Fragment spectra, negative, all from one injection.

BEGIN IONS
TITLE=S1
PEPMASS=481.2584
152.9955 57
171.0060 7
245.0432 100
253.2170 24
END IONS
A weak lead: LPG 16:1, C22H43O9P, [M-H]-. RT = 438 s Collision energy 30.
Peak assignments: m/z 152.9955 C3H6O5P-; m/z 171.0060 C3H8O6P-; m/z 245.0432 C6H14O8P-; m/z 253.2170 C16H29O2-

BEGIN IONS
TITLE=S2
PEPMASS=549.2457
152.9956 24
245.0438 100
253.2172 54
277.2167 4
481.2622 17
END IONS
Likely the lipid LPA 18:1 (C21H41O7P, [M+CF3COO]-). This ion alone may not settle the call. RT = 441 s Collision energy 30.
Peak assignments: m/z 253.2172 C16H29O2-

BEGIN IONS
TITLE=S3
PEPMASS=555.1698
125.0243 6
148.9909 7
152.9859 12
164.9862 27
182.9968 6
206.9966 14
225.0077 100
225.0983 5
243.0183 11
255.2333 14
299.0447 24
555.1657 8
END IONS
Small ions: 125.0243 C6H5O3-. Tentative formulas, best first: C29H31O9S- (100% of fragment height). The spectrum may be mixed. RT = 444 s Collision energy 30.

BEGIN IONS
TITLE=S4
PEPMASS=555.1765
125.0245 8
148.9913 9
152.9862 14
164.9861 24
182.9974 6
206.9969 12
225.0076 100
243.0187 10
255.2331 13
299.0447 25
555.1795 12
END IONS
Small ions: 125.0245 C6H5O3-. Tentative formulas, best first: C22H35O14S- (100% of fragment height). The spectrum may be mixed. RT = 445 s Collision energy 30.

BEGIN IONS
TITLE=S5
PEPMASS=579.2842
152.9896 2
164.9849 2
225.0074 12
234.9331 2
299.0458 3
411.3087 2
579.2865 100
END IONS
Likely the lipid SQMG 18:2 (C27H48O11S, [M-H]-). This scan alone may not settle the call. RT = 449 s Collision energy 30.
Peak assignments: m/z 225.0074 C6H9O7S-; m/z 579.2865 C27H47O11S- (precursor)

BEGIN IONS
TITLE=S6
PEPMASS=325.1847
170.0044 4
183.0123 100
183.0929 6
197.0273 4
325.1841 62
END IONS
[M-H]- of C18H30O3S; a weak lead is 4-dodecan-6-ylbenzenesulfonic acid, CCCCCCC(CCCCC)c1ccc(S(=O)(=O)O)cc1 or something close to it. RT = 449 s Collision energy 30.
Peak assignments: m/z 183.0123 C8H7O3S-; m/z 197.0273 C9H9O3S-; m/z 325.1841 C18H29O3S- (precursor)
Candidates for C18H30O3S [M-H]-, with the chance of each: 4-dodecan-3-ylbenzenesulfonic acid, CCCCCCCCCC(CC)c1ccc(S(=O)(=O)O)cc1: 30%; 4-dodecan-2-ylbenzenesulfonic acid, CCCCCCCCCCC(C)c1ccc(S(=O)(=O)O)cc1: 9%; 4-dodecan-6-ylbenzenesulfonic acid, CCCCCCC(CCCCC)c1ccc(S(=O)(=O)O)cc1: 3%; 4-(4,6,8-trimethylnonan-3-yl)benzenesulfonic acid, CCC(c1ccc(S(=O)(=O)O)cc1)C(C)CC(C)CC(C)C: 3%; none of these: 55%

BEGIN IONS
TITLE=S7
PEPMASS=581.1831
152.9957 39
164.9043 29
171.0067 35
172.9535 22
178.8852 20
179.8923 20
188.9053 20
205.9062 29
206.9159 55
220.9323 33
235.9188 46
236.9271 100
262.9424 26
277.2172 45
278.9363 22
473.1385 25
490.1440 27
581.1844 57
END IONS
No confident match or formula. RT = 450 s Collision energy 30.

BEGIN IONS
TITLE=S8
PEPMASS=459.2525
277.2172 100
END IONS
Likely formula C23H41O7P ([M-H]-, ion C23H40O7P-). RT = 450 s Collision energy 30.
Peak assignments: m/z 277.2172 C18H29O2-
Candidates for C23H41O7P [M-H]-, with the chance of each: CCC=CCC=CCC=CCCCCCCCC(=O)OCC(O)COP(=O)(O)OCC: 43%; CCCCCC=CCC=CCC=CCCCCC(=O)OCC(O)COP(=O)(O)OCC: 22%; none of these: 35%

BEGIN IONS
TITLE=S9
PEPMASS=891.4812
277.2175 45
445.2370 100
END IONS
Ion formula probably C44H77O14P2-. This ion alone may not settle the call. RT = 452 s Collision energy 30.
Peak assignments: m/z 277.2175 C18H29O2-

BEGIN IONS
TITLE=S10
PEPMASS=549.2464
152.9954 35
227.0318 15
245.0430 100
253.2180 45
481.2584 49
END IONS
Likely the lipid LPA 18:1 (C21H41O7P, [M+CF3COO]-). This ion alone may not settle the call. RT = 452 s Collision energy 30.
Peak assignments: m/z 253.2180 C16H29O2-

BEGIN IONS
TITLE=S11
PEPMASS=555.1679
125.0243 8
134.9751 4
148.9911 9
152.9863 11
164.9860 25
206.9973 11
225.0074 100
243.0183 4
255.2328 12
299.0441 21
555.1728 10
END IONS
Small ions: 125.0243 C6H5O3-. The spectrum may be mixed. RT = 454 s Collision energy 30.

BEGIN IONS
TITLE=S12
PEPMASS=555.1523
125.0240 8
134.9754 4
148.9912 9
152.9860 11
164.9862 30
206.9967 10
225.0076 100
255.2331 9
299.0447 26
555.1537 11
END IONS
Tentative formulas, best first: C20H33N2O12P2- (100% of fragment height). The spectrum may be mixed. RT = 456 s Collision energy 30.

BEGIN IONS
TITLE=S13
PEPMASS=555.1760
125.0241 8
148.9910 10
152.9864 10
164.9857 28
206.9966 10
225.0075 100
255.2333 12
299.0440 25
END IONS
Tentative formulas, best first: C22H35O14S- (100% of fragment height). The spectrum may be mixed. RT = 456 s Collision energy 30.

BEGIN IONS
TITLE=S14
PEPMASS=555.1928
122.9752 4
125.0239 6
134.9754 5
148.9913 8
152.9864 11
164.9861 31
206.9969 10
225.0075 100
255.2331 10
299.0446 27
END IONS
Tentative formulas, best first: C26H35O11S- (100% of fragment height). The spectrum may be mixed. RT = 457 s Collision energy 30.

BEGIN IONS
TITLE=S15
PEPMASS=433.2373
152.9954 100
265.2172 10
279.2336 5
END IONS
Likely the lipid LPA 18:2 (C21H39O7P, [M-H]-). RT = 458 s Collision energy 30.
Peak assignments: m/z 152.9954 C3H6O5P-; m/z 265.2172 C17H29O2-; m/z 279.2336 C18H31O2-

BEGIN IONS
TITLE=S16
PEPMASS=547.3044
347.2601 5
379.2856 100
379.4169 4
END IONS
Tentative formulas, best first: C27H48O9P- (81% of fragment height). The first would be C27H49O9P as [M-H]-. If C27H48O9P-: main product ions: 379.2856 C23H39O4-, 347.2601 C22H35O3-. RT = 461 s Collision energy 30.

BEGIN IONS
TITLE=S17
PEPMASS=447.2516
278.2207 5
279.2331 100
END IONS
[M-H]- of C22H41O7P; a weak lead is CCCCCC=CCC=CCCCCCCCC(=O)OCC(O)COP(=O)(O)OC or something close to it. RT = 464 s Collision energy 30.
Peak assignments: m/z 279.2331 C18H31O2-
Candidates for C22H41O7P [M-H]-, with the chance of each: CCCCCC=CCC=CCCCCCCCC(=O)OCC(O)COP(=O)(O)OC: 56%; CCCCCC=CCC=CCCCCCCCC(=O)OC(CO)COP(=O)(O)OC (in silico): 6%; none of these: 38%

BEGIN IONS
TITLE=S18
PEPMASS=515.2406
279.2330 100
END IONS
Likely formula C22H41O7P ([M-H+HCOONa]-, ion C23H41NaO9P-). Likely class: Glycerophospholipids. This ion alone may not settle the call. RT = 465 s Collision energy 30.
Peak assignments: m/z 279.2330 C18H31O2-

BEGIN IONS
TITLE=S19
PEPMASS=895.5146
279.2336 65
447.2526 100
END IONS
Ion formula probably C44H81O14P2-. RT = 466 s Collision energy 30.
Peak assignments: m/z 279.2336 C18H31O2-

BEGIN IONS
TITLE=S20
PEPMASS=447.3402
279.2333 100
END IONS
Tentative formulas, best first: C28H48O2P- (70% of fragment height). The spectrum may be mixed. RT = 467 s Collision energy 30.

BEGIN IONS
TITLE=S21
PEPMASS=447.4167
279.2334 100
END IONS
Reads as multiply charged ion. This ion alone may not settle the call. The spectrum may be mixed. RT = 468 s Collision energy 30.

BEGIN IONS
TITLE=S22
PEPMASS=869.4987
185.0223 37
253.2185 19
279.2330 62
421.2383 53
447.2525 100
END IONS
Ion formula probably C43H79ClO13P-. This ion alone may not settle the call. RT = 470 s Collision energy 30.
Peak assignments: m/z 279.2330 C18H31O2-; m/z 421.2383 C27H33O4-

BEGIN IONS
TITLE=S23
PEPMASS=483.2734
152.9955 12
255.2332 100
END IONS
A weak lead: LPG 16:0, C22H45O9P, [M-H]-. RT = 471 s Collision energy 30.
Peak assignments: m/z 152.9955 C3H6O5P-; m/z 255.2332 C16H31O2-

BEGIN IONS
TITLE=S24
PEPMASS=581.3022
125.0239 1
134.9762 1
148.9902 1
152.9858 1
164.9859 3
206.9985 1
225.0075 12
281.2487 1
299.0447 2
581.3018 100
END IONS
A weak lead: SQMG 18:1, C27H50O11S, [M-H]-. RT = 472 s Collision energy 30.
Peak assignments: m/z 125.0239 C6H5O3-; m/z 134.9762 C3H3O4S-; m/z 152.9858 C3H5O5S-; m/z 164.9859 C4H5O5S-; m/z 206.9985 C2H7O11-; m/z 225.0075 C6H9O7S-; m/z 281.2487 C18H33O2-; m/z 299.0447 C9H15O9S-; m/z 581.3018 C27H49O11S- (precursor)

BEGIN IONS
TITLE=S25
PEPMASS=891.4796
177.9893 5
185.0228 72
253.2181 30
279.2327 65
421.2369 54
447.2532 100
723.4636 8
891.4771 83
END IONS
Likely formula C22H39O7P ([2M-H]-, ion C44H77O14P2-). This ion alone may not settle the call. RT = 473 s Collision energy 30.
Peak assignments: m/z 253.2181 C16H29O2-; m/z 279.2327 C18H31O2-; m/z 891.4771 C44H77O14P2- (precursor)

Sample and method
Organism or sample type: Ipomoea batatas
MS platform: Shimadzu LCMS-9030
Run details: method: reversed-phase C18, negative mode, Shimadzu LCMS-9030 qTOF; strain: Blesbok; extract: 80% methanol; material: leaves; number: 1; sample source: leaves Biological Replication
Dataset: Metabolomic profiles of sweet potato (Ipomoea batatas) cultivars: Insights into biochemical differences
